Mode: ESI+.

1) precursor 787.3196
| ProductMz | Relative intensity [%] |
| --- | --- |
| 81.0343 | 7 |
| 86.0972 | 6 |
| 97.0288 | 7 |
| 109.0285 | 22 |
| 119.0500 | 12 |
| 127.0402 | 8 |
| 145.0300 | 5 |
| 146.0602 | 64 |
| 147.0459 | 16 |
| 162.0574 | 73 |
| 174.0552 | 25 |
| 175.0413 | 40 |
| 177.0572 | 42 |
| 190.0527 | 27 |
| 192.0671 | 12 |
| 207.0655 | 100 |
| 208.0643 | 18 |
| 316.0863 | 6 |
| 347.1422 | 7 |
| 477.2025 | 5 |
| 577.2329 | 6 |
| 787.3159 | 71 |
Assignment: Small ions: 97.0288 C5H5O2+, 86.0972 C5H12N+, 81.0343 C5H5O+. Formula: undetermined. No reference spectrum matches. It comes off at 3.3 min.

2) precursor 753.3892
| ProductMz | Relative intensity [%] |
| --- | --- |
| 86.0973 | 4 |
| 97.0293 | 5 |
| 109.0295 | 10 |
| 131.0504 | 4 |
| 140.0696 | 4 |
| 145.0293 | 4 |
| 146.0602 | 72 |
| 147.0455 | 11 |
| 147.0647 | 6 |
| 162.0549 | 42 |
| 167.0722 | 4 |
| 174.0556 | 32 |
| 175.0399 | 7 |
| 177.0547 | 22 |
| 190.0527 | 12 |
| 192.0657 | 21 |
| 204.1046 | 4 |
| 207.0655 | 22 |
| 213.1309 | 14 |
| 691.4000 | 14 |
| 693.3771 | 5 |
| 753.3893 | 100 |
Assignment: Small ions: 109.0295 C6H5O2+, 97.0293 C5H5O2+, 86.0973 C5H12N+. Formula: undetermined. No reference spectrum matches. It comes off at 3.3 min.

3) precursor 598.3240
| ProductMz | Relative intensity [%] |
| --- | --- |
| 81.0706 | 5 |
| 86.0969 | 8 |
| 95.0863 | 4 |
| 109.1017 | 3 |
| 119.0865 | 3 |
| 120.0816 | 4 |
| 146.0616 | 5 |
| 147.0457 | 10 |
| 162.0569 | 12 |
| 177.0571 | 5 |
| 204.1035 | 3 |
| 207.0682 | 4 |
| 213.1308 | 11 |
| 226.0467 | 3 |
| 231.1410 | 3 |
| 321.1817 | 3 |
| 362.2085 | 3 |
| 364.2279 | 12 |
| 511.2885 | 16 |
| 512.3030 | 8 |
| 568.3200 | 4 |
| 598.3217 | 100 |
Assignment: Small ions: 95.0863 C7H11+, 86.0969 C5H12N+, 81.0706 C6H9+. Formula: undetermined. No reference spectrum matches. It comes off at 3.3 min.

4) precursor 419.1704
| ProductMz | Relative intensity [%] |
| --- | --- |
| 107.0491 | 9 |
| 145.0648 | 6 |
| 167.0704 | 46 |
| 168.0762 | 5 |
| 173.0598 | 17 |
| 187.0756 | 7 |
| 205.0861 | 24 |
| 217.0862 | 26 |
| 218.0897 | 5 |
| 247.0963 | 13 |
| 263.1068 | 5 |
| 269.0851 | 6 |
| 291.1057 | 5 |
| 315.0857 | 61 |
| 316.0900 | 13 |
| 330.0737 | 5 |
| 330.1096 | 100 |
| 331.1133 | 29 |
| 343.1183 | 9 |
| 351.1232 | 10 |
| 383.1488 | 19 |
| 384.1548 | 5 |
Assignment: Losses from the precursor: 2 H2O to 383.1488. [M+H]+ of C22H26O8; probably syringaresinol, COc1cc(C2OCC3C(c4cc(OC)c(O)c(OC)c4)OCC23)cc(OC)c1O or a near isomer. (p = 0.80). It comes off at 3.2 min.
Ranked candidates for C22H26O8 [M+H]+: syringaresinol, COc1cc(C2OCC3C(c4cc(OC)c(O)c(OC)c4)OCC23)cc(OC)c1O: 0.42; other: 0.58

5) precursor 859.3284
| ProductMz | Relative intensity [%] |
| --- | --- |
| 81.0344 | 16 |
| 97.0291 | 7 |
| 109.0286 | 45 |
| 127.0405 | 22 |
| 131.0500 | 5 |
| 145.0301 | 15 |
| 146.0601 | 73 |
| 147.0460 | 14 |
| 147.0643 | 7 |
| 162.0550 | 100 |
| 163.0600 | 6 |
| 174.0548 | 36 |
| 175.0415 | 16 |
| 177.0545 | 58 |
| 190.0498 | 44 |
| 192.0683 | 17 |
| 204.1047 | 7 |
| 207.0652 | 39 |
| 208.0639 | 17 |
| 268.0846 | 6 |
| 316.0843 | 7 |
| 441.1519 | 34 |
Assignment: Small ions: 97.0291 C5H5O2+, 81.0344 C5H5O+. Formula: undetermined. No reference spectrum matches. It comes off at 3.3 min.

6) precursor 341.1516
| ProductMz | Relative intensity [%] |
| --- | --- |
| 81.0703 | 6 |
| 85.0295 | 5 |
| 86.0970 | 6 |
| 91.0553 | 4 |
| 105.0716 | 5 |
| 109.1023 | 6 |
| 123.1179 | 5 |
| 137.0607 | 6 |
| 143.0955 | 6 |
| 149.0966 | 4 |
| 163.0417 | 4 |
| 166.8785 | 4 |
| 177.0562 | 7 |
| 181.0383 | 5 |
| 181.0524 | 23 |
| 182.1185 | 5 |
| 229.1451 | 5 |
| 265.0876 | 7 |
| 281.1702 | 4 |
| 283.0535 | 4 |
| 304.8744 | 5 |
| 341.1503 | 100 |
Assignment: C14H26N2NaO4S+; most likely C14H26N2O4S as [M+Na]+. No structure assigned. Another ion of the same compound would help confirm this. (p = 0.71). It comes off at 3.3 min.

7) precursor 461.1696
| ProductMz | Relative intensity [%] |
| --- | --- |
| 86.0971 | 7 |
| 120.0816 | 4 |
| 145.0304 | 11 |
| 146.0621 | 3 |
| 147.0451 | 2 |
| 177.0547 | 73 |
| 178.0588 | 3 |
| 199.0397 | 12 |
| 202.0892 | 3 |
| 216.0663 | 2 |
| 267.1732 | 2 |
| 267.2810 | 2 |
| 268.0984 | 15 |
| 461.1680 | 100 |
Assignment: C24H26N2NaO6+; most likely C24H26N2O6 as [M+Na]+. No structure assigned. Class: Cinnamic acids and derivatives. (p = 0.78). It comes off at 3.3 min.
Ranked candidates for C24H26N2O6 [M+Na]+: COc1cc(C=CC(=O)NCC=CCNC(=O)C=Cc2ccc(O)c(OC)c2)ccc1O (in silico): 0.10; COc1cc(C=CC(=O)NC2CCC2NC(=O)C=Cc2ccc(O)c(OC)c2)ccc1O (in silico): 0.05; COc1ccc(C=CC(=O)NC2CC(NC(=O)C=Cc3ccc(OC)c(O)c3)C2)cc1O: 0.04; COc1cc(C=CC(=O)N2CCN(C(=O)C=Cc3ccc(O)c(OC)c3)CC2)ccc1O: 0.03; other: 0.78

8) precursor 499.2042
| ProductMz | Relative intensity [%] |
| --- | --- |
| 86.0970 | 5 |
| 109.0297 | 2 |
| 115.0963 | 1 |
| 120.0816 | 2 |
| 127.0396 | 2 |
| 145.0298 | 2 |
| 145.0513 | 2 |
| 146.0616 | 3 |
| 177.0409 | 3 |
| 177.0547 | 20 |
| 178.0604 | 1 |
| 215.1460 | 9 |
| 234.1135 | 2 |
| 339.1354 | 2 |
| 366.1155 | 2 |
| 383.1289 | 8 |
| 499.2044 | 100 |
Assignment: Small ions: 127.0396 C6H7O3+, 120.0816 C8H10N+, 86.0970 C5H12N+. Formula: undetermined. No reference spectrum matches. It comes off at 3.3 min.

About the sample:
Organism or sample type: Zea mays
Mass spectrometer: Q-Exactive
Preparation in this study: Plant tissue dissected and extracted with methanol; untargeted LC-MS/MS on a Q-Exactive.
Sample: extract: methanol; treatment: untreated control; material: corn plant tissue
Project: Corn-Bacillus Interaction V
Tags: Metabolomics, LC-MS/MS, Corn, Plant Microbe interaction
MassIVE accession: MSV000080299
